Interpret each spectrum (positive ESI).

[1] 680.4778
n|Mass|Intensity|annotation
1|337.103|10|
2|495.266|18|C30H40O4P+
3|496.269|13|
4|551.328|24|C34H48O4P+
5|552.327|10|
6|607.398|43|
7|608.396|24|
8|609.410|10|C38H58O4P+ (loss of C4H9N)
9|663.458|100|C42H64O4P+ (loss of NH3)
10|664.455|35|
Assignment: [M+NH4]+ of C42H63O4P; best candidate, uncertain: Tris(2,4-di-tert-butylphenyl)phosphate, CC(C)(C)c1ccc(OP(=O)(Oc2ccc(C(C)(C)C)cc2C(C)(C)C)Oc2ccc(C(C)(C)C)cc2C(C)(C)C)c(C(C)(C)C)c1. A better scan would help confirm this. (p = 0.59). Retention 6.4 min.
Structure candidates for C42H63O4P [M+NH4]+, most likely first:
  Tris(2,4-di-tert-butylphenyl)phosphate, CC(C)(C)c1ccc(OP(=O)(Oc2ccc(C(C)(C)C)cc2C(C)(C)C)Oc2ccc(C(C)(C)C)cc2C(C)(C)C)c(C(C)(C)C)c1: 59%
  not listed: 41%

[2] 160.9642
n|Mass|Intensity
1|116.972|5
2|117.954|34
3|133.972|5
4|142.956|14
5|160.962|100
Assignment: Reads as inorganic or metal-containing ion. (p = 0.80). Retention 6.5 min.

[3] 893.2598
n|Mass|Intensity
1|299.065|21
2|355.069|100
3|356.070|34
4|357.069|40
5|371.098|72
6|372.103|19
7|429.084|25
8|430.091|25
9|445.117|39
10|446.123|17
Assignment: Reads as siloxane background ion. A better scan would help confirm this. (p = 0.93). Retention 6.8 min.

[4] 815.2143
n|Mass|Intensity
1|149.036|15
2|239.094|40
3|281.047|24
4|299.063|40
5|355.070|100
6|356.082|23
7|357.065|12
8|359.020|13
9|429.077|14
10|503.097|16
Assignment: Reads as siloxane background ion. A better scan would help confirm this. (p = 0.93). Retention 6.8 min.

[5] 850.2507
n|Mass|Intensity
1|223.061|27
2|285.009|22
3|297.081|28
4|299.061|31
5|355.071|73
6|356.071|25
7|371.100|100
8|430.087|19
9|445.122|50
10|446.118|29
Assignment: Reads as siloxane background ion. A better scan would help confirm this. (p = 0.93). Retention 6.8 min.

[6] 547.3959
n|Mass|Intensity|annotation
1|119.086|8|C9H11+
2|157.984|9|
3|185.005|10|
4|193.011|64|C9H5O5+
5|305.135|100|C17H21O5+
6|306.147|12|
7|322.081|9|
8|323.147|32|C17H23O6+
9|337.128|9|
10|529.033|9|
Assignment: [M+H]+ of C33H54O6; a weak lead is Tris(2-ethylhexyl)trimellitate, CCCCC(CC)COC(=O)c1ccc(C(=O)OCC(CC)CCCC)c(C(=O)OCC(CC)CCCC)c1 or something close to it. Class: Benzene and substituted derivatives. (p = 0.56). Retention 7.2 min.
Structure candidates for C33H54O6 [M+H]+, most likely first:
  Tris(2-ethylhexyl)trimellitate, CCCCC(CC)COC(=O)c1ccc(C(=O)OCC(CC)CCCC)c(C(=O)OCC(CC)CCCC)c1: 40%
  trioctyl benzene-1,2,4-tricarboxylate, CCCCCCCCOC(=O)c1ccc(C(=O)OCCCCCCCC)c(C(=O)OCCCCCCCC)c1: 23%
  CCCCCC(C)COC(=O)c1ccc(C(=O)OCCC(C)CCCC)c(C(=O)OCCCCC(C)CC)c1: 5%
  not listed: 32%

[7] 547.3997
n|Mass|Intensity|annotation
1|113.130|25|
2|114.131|8|
3|193.009|17|
4|305.046|5|
5|305.138|100|C17H21O5+
6|306.143|13|
7|307.148|6|
8|323.151|18|C17H23O6+
9|324.149|4|
10|545.358|4|
Assignment: Ion C33H55O6+, likely [M+H]+ of C33H54O6; structure open. A better scan would help confirm this. (p = 0.84). Retention 7.2 min.
Structure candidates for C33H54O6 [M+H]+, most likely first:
  Tris(2-ethylhexyl)trimellitate, CCCCC(CC)COC(=O)c1ccc(C(=O)OCC(CC)CCCC)c(C(=O)OCC(CC)CCCC)c1: 30%
  trioctyl benzene-1,2,4-tricarboxylate, CCCCCCCCOC(=O)c1ccc(C(=O)OCCCCCCCC)c(C(=O)OCCCCCCCC)c1: 11%
  tris(2-methylheptyl) benzene-1,2,4-tricarboxylate, CCCCCC(C)COC(=O)c1ccc(C(=O)OCC(C)CCCCC)c(C(=O)OCC(C)CCCCC)c1: 8%
  CCCCCC(C)COC(=O)c1ccc(C(=O)OCCC(C)CCCC)c(C(=O)OCCCCC(C)CC)c1: 3%
  not listed: 48%

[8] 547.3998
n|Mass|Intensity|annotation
1|113.128|5|
2|193.012|15|C9H5O5+
3|305.139|100|C17H21O5+
4|306.140|26|
5|323.152|14|
6|545.482|4|
Assignment: [M+H]+ of C33H54O6; a weak lead is Tris(2-ethylhexyl)trimellitate, CCCCC(CC)COC(=O)c1ccc(C(=O)OCC(CC)CCCC)c(C(=O)OCC(CC)CCCC)c1 or something close to it. A better scan would help confirm this. (p = 0.52). Retention 7.2 min.
Structure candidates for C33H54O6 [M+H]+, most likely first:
  Tris(2-ethylhexyl)trimellitate, CCCCC(CC)COC(=O)c1ccc(C(=O)OCC(CC)CCCC)c(C(=O)OCC(CC)CCCC)c1: 37%
  trioctyl benzene-1,2,4-tricarboxylate, CCCCCCCCOC(=O)c1ccc(C(=O)OCCCCCCCC)c(C(=O)OCCCCCCCC)c1: 19%
  tris(2-methylheptyl) benzene-1,2,4-tricarboxylate, CCCCCC(C)COC(=O)c1ccc(C(=O)OCC(C)CCCCC)c(C(=O)OCC(C)CCCCC)c1: 8%
  CCCCCC(C)COC(=O)c1ccc(C(=O)OCCC(C)CCCC)c(C(=O)OCCCCC(C)CC)c1: 3%
  not listed: 33%

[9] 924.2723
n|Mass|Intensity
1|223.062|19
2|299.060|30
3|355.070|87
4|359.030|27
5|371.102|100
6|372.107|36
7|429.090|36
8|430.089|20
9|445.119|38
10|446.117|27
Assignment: Reads as siloxane background ion. A better scan would help confirm this. (p = 0.93). Retention 7.3 min.

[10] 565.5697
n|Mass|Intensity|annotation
1|281.293|13|C18H37N2+
2|282.278|36|C18H36NO+
3|283.278|12|
4|299.305|8|C18H39N2O+
5|300.312|4|
6|309.326|6|C20H41N2+
7|310.311|45|C20H40NO+
8|311.313|14|
9|327.340|13|
10|565.567|100|C36H73N2O2+ precursor
Assignment: Likely N-[2-(hexadecanoylamino)ethyl]octadecanamide, CCCCCCCCCCCCCCCCCC(=O)NCCNC(=O)CCCCCCCCCCCCCCC or a close isomer (C36H72N2O2, [M+H]+). (p = 0.71). Retention 7.3 min.
Structure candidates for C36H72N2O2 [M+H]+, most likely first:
  N-[2-(hexadecanoylamino)ethyl]octadecanamide, CCCCCCCCCCCCCCCCCC(=O)NCCNC(=O)CCCCCCCCCCCCCCC: 71%
  not listed: 29%

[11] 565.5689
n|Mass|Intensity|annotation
1|209.111|4|
2|281.298|10|
3|282.277|47|C18H36NO+
4|283.280|6|
5|299.305|11|C18H39N2O+
6|309.331|10|
7|310.311|53|C20H40NO+
8|311.316|15|
9|327.340|14|
10|565.566|100|C36H73N2O2+ precursor
Assignment: Likely N-[2-(hexadecanoylamino)ethyl]octadecanamide, CCCCCCCCCCCCCCCCCC(=O)NCCNC(=O)CCCCCCCCCCCCCCC or a close isomer (C36H72N2O2, [M+H]+). Class: Fatty Acyls. A better scan would help confirm this. (p = 0.74). Retention 7.4 min.
Structure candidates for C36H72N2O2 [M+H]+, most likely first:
  N-[2-(hexadecanoylamino)ethyl]octadecanamide, CCCCCCCCCCCCCCCCCC(=O)NCCNC(=O)CCCCCCCCCCCCCCC: 74%
  not listed: 26%

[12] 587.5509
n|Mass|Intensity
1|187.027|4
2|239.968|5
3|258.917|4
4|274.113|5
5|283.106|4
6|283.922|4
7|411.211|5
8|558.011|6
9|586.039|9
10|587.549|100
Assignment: The ion is C36H72N2NaO2+. Another ion of the same compound would help confirm this. Retention 7.4 min.

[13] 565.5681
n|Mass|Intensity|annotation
1|237.111|9|
2|281.297|9|
3|282.280|53|C18H36NO+
4|283.282|11|
5|299.307|15|C18H39N2O+
6|309.327|11|C20H41N2+
7|310.310|46|C20H40NO+
8|311.313|13|
9|327.338|9|C20H43N2O+
10|565.567|100|C36H73N2O2+ precursor
Assignment: Likely N-[2-(hexadecanoylamino)ethyl]octadecanamide, CCCCCCCCCCCCCCCCCC(=O)NCCNC(=O)CCCCCCCCCCCCCCC or a close isomer (C36H72N2O2, [M+H]+). (p = 0.71). Retention 7.4 min.
Structure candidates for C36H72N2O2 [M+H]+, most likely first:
  N-[2-(hexadecanoylamino)ethyl]octadecanamide, CCCCCCCCCCCCCCCCCC(=O)NCCNC(=O)CCCCCCCCCCCCCCC: 71%
  not listed: 29%

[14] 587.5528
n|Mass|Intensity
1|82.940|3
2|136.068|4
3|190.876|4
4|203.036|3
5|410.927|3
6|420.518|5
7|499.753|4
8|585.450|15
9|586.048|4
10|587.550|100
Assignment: The ion is C36H72N2NaO2+. Another ion of the same compound would help confirm this. Retention 7.4 min.

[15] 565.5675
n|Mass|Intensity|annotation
1|237.109|18|
2|282.281|71|C18H36NO+
3|283.282|21|
4|299.303|18|C18H39N2O+
5|309.326|17|C20H41N2+
6|310.310|48|C20H40NO+
7|311.315|15|
8|327.332|17|C20H43N2O+
9|563.469|14|
10|565.566|100|C36H73N2O2+ precursor
Assignment: [M+H]+ of C36H72N2O2; a weak lead is N-[2-(hexadecanoylamino)ethyl]octadecanamide, CCCCCCCCCCCCCCCCCC(=O)NCCNC(=O)CCCCCCCCCCCCCCC or something close to it. A better scan would help confirm this. (p = 0.69). Retention 7.4 min.
Structure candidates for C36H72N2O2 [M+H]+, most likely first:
  N-[2-(hexadecanoylamino)ethyl]octadecanamide, CCCCCCCCCCCCCCCCCC(=O)NCCNC(=O)CCCCCCCCCCCCCCC: 69%
  not listed: 31%

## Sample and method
Source: Homo sapiens
MS platform: maXis
Material: urine
Clinical group: healthy
Title: DrugMetabolism
